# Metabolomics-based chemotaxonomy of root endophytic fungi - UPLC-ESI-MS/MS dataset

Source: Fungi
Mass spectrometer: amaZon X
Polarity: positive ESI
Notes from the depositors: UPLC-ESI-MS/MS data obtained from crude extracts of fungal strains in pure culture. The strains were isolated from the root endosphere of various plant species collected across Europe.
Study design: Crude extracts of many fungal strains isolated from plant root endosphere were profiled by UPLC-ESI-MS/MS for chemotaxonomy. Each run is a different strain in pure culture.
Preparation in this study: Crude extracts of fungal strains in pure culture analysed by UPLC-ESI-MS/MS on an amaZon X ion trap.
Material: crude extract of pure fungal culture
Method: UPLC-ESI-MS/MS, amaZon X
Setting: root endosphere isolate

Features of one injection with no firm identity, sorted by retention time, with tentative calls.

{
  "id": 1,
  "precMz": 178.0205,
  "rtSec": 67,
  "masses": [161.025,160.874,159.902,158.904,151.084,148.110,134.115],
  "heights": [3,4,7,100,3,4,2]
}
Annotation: Likely inorganic or metal-containing ion.

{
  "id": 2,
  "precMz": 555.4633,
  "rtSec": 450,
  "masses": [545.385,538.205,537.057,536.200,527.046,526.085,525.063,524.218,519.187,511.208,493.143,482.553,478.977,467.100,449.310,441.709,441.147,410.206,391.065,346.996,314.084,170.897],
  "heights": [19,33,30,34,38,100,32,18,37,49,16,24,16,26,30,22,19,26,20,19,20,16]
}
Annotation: Ion formula probably C33H63O6+. Some main peaks are unassigned, so the spectrum may be mixed.
